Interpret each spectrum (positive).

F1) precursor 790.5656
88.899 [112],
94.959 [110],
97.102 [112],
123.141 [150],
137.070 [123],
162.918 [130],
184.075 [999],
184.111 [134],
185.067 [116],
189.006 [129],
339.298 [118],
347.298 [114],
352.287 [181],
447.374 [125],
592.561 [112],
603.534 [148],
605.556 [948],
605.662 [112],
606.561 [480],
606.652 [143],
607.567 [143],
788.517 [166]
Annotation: Probably PC O-38:7, C46H80NO7P, as [M+H]+. This scan alone may not settle the call. Estimated probability 0.70. tR 12.6 min.
Peaks: 97.102 = C7H13+; 184.075 = C12H10NO+; 352.287 = C21H38NO3+; 603.534 = C39H71O4+ (C7H10NO3P lost)

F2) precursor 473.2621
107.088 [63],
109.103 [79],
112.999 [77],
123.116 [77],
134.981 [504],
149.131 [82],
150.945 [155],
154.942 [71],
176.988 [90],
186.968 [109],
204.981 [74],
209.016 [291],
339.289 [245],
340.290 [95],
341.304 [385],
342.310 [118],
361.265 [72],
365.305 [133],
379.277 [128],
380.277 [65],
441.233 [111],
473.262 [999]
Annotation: [M+Na]+ of C22H43O7P; a weak lead is CCCCCCCCC=CCCCCCCCC(=O)OCC(O)COP(=O)(O)OC or something close to it. tR 10.2 min.

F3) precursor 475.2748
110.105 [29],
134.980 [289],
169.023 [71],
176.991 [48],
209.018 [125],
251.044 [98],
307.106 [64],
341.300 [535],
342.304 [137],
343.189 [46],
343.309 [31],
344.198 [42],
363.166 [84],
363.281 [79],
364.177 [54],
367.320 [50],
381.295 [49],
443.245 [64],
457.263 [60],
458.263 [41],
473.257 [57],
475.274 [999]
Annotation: Neutral losses: H2O to 457.263. By mass alone: 169.023 C6H5N2O4+. No formula scored well. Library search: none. tR 10.9 min.

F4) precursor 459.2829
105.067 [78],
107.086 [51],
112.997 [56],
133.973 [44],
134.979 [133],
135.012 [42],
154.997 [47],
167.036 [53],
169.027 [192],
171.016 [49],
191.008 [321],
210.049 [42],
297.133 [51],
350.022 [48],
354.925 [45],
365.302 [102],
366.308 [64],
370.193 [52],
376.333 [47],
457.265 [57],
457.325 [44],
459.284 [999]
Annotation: By mass alone: 107.086 C8H11+. No formula scored well. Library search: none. tR 11.3 min.

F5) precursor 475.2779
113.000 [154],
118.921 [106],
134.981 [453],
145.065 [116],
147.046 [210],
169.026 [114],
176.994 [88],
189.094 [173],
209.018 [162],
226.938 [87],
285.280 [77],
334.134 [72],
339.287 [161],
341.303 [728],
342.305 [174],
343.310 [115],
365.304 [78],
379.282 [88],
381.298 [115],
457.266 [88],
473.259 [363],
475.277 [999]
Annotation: [M+Na]+ of C22H45O7P; a weak lead is CCCCCCCCCCCCCCCCCC(=O)OCC(O)COP(=O)(O)OC or something close to it. Estimated probability 0.67. tR 10.3 min.
Chance of each structure for C22H45O7P [M+Na]+: CCCCCCCCCCCCCCCCCC(=O)OCC(O)COP(=O)(O)OC (0.67); CCCCCCCCCCCCCCCCCC(=O)OC(CO)COP(=O)(O)OC (in silico) (0.03); none of these (0.30)
Peaks: 134.981 = CH5NaO4P+; 145.065 = C10H9O+; 209.018 = C4H11NaO6P+; 285.280 = C18H37O2+ (C4H8NaO5P lost); 341.303 = C21H41O3+ (CH4NaO4P lost); 365.304 = C21H42NaO3+ (CH3O4P lost); 379.282 = C21H40NaO4+ (CH5O3P lost); 381.298 = C21H42NaO4+ (CH3O3P lost); 457.266 = C22H43NaO6P+ (H2O lost); 475.277 = C22H45NaO7P+ (precursor)

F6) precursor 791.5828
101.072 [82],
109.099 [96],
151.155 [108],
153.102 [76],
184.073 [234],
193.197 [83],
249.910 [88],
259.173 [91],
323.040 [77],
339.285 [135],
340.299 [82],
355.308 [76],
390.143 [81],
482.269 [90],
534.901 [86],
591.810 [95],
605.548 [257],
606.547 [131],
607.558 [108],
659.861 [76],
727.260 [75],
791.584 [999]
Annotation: Best ion formula, uncertain: C46H81NO7P+. The selected precursor is its M+1 isotope peak. tR 12.1 min.

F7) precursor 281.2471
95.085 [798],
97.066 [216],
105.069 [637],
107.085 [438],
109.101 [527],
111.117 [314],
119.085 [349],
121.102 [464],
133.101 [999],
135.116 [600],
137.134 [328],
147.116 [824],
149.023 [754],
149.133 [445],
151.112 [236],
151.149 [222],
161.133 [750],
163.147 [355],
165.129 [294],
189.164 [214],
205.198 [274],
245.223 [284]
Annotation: Likely formula C18H32O2 ([M+H]+, ion C18H33O2+). Estimated probability 0.71. tR 11.0 min.
Peaks: 95.085 = C7H11+ (C11H22O2 lost); 97.066 = C6H9O+ (C12H24O lost); 105.069 = C8H9+ (C10H24O2 lost); 107.085 = C8H11+ (C10H22O2 lost); 109.101 = C8H13+ (C10H20O2 lost); 111.117 = C8H15+ (C10H18O2 lost); 119.085 = C9H11+ (C9H22O2 lost); 121.102 = C9H13+ (C9H20O2 lost); 133.101 = C10H13+ (C8H20O2 lost); 135.116 = C10H15+ (C8H18O2 lost); 137.134 = C10H17+ (C8H16O2 lost); 147.116 = C11H15+ (C7H18O2 lost); 149.133 = C11H17+ (C7H16O2 lost); 151.112 = C10H15O+ (C8H18O lost); 151.149 = C11H19+ (C7H14O2 lost); 163.147 = C12H19+ (C6H14O2 lost)

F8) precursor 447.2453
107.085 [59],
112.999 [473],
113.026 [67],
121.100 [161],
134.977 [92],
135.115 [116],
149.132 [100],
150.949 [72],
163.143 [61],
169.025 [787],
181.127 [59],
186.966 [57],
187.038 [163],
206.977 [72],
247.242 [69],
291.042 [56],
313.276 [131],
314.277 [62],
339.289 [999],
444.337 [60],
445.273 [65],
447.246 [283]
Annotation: By mass alone: 163.143 C7H19N2O2+, 149.132 C11H17+, 107.085 C8H11+. No formula scored well. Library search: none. tR 10.0 min.

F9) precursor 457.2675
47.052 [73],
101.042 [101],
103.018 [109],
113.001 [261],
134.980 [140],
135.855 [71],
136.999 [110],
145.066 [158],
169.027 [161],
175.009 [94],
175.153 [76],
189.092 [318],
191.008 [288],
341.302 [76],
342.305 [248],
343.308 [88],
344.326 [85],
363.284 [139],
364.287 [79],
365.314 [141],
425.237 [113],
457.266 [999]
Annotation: The ion is C22H43NaO6P+. Another ion of the same compound would help confirm this. tR 10.2 min.

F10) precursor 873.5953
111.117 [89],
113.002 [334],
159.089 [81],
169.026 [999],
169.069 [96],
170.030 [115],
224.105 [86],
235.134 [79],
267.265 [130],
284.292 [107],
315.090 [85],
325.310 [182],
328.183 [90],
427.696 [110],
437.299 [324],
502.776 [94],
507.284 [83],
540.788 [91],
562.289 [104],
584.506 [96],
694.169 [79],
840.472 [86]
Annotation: By mass alone: 111.117 C8H15+. No formula scored well. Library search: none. tR 11.2 min.

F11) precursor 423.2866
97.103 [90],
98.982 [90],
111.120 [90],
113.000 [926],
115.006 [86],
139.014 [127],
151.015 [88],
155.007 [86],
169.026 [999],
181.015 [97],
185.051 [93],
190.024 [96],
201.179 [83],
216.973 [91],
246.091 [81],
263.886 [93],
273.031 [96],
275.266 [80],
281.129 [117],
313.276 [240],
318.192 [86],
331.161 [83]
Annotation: Formula candidates: C21H44O6P+ (52% of fragment height). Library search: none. tR 10.5 min.

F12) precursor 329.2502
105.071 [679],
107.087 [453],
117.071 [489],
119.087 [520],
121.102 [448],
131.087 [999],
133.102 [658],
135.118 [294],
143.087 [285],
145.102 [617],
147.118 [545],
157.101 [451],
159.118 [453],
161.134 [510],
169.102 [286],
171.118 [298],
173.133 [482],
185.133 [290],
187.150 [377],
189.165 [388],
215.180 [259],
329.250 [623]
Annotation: The ion is C22H33O2+. Estimated probability 1.00. tR 10.9 min.
Peaks: 105.071 = C8H9+; 107.087 = C8H11+; 117.071 = C9H9+; 119.087 = C9H11+; 121.102 = C9H13+; 133.102 = C10H13+ (C12H20O2 lost); 135.118 = C10H15+ (C12H18O2 lost); 143.087 = C11H11+ (C11H22O2 lost); 145.102 = C11H13+ (C11H20O2 lost); 147.118 = C11H15+ (C11H18O2 lost); 157.101 = C12H13+ (C10H20O2 lost); 169.102 = C13H13+ (C9H20O2 lost); 173.133 = C13H17+ (C9H16O2 lost); 185.133 = C14H17+ (C8H16O2 lost); 189.165 = C14H21+ (C8H12O2 lost); 215.180 = C16H23+ (C6H10O2 lost); 329.250 = C22H33O2+ (precursor)

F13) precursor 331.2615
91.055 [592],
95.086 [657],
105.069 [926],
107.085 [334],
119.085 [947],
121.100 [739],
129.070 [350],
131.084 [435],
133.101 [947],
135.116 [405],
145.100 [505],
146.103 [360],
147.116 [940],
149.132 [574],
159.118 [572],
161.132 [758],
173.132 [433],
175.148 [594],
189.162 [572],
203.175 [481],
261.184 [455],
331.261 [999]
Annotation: Probably FA 22:5, C22H34O2, as [M+H]+. This scan alone may not settle the call. Estimated probability 0.83. tR 11.1 min.
Peaks: 91.055 = C7H7+; 95.086 = C7H11+; 105.069 = C8H9+; 107.085 = C8H11+; 119.085 = C9H11+; 121.100 = C9H13+; 129.070 = C10H9+; 131.084 = C10H11+; 133.101 = C10H13+ (C12H22O2 lost); 135.116 = C10H15+ (C12H20O2 lost); 145.100 = C11H13+ (C11H22O2 lost); 147.116 = C11H15+ (C11H20O2 lost); 149.132 = C11H17+ (C11H18O2 lost); 159.118 = C12H15+ (C10H20O2 lost); 161.132 = C12H17+ (C10H18O2 lost); 173.132 = C13H17+ (C9H18O2 lost); 175.148 = C13H19+ (C9H16O2 lost); 189.162 = C14H21+ (C8H14O2 lost); 261.184 = C17H25O2+ (C5H10 lost); 331.261 = C22H35O2+ (precursor)

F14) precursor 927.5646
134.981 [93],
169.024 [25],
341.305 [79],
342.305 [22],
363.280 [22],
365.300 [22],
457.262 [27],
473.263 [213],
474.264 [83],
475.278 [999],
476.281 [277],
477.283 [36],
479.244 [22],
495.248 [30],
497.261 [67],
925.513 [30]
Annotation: Best ion formula, uncertain: C44H90NaO14P2+. Estimated probability 0.88. tR 10.4 min.
Peaks: 134.981 = CH5NaO4P+; 341.305 = C21H41O3+

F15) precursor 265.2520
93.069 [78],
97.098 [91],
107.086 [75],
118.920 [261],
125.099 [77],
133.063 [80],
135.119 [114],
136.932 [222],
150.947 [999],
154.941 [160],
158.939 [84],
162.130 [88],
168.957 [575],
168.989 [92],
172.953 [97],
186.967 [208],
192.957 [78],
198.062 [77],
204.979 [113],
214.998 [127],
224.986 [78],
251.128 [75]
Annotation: Best ion formula, uncertain: C18H33O+. This scan alone may not settle the call. Some main peaks are unassigned, so the spectrum may be mixed. tR 9.8 min.

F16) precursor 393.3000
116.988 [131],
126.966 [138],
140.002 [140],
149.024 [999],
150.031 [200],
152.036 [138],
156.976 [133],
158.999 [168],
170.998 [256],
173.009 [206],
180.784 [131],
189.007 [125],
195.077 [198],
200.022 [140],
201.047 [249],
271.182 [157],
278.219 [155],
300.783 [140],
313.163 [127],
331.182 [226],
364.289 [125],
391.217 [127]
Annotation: Best ion formula, uncertain: C22H42NaO4+. This scan alone may not settle the call. Some main peaks are unassigned, so the spectrum may be mixed. tR 12.8 min.

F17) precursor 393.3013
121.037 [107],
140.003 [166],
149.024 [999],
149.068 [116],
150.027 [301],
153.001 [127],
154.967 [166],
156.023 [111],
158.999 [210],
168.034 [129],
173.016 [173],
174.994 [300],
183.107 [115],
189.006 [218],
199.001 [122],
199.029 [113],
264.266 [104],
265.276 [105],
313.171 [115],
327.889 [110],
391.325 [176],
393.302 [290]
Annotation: No formula scored well. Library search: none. tR 12.8 min.

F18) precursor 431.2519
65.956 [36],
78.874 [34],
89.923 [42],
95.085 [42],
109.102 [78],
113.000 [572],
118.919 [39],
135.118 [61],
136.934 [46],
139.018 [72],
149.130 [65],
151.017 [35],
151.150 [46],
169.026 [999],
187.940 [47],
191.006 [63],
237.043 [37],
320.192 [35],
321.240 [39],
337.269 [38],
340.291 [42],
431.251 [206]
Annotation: By mass alone: 135.118 C10H15+. Formula candidates: C20H41NaO6P+ (70% of fragment height). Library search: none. tR 10.2 min.

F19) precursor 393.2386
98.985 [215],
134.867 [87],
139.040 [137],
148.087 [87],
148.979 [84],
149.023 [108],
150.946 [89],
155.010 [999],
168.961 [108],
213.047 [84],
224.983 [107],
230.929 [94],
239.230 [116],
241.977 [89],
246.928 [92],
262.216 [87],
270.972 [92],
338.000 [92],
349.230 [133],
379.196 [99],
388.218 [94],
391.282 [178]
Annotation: Best ion formula, uncertain: C19H38O6P+. Estimated probability 0.56. tR 9.9 min.
Chance of each structure for C19H37O6P [M+H]+: CPA(16:0/0:0), CCCCCCCCCCCCCCCC(=O)OCC1COP(=O)(O)O1 (0.30); none of these (0.70)
Peaks: 98.985 = H4O4P+; 149.023 = C8H5O3+; 155.010 = C3H8O5P+

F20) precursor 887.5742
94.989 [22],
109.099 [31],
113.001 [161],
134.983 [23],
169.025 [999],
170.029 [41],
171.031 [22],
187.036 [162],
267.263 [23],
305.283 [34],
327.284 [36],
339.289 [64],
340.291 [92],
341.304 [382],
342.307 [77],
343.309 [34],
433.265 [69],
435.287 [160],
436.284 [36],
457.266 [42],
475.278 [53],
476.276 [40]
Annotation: Best ion formula, uncertain: C44H89O13P2+. Another ion of the same compound would help confirm this. Estimated probability 0.80. tR 10.3 min.
Peaks: 169.025 = C4H10O5P+; 187.036 = C4H12O6P+; 339.289 = C21H39O3+; 341.304 = C21H41O3+

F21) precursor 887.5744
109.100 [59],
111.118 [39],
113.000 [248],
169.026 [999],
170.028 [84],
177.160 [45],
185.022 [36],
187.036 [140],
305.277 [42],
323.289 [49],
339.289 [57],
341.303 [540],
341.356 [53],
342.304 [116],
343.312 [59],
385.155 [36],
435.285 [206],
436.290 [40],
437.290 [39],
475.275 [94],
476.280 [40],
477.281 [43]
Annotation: Best ion formula, uncertain: C44H89O13P2+. Another ion of the same compound would help confirm this. Estimated probability 0.71. tR 10.6 min.
Peaks: 109.100 = C8H13+; 113.000 = CH6O4P+; 169.026 = C4H10O5P+; 187.036 = C4H12O6P+; 339.289 = C21H39O3+; 341.303 = C21H41O3+

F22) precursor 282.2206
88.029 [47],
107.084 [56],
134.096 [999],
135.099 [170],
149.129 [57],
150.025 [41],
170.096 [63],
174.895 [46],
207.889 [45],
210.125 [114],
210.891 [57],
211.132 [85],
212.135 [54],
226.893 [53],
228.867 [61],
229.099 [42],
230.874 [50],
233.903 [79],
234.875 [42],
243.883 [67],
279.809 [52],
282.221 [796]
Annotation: [M+H]+ of C20H27N; probably DBDPA, CC(C)(C)c1ccc(Nc2ccc(C(C)(C)C)cc2)cc1 or a near isomer. Estimated probability 0.76. tR 11.5 min.
Chance of each structure for C20H27N [M+H]+: DBDPA, CC(C)(C)c1ccc(Nc2ccc(C(C)(C)C)cc2)cc1 (0.47); N-phenyl-4-(2,4,4-trimethylpentan-2-yl)aniline, CC(C)(C)CC(C)(C)c1ccc(Nc2ccccc2)cc1 (0.15); none of these (0.38)
Peaks: 134.096 = C9H12N+ (C11H16 lost); 170.096 = C12H12N+ (C8H16 lost); 282.221 = C20H28N+ (precursor)

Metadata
Sample origin: Homo sapiens
Instrument: maXis
Run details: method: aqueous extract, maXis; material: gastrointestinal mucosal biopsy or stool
Title: Human dataset
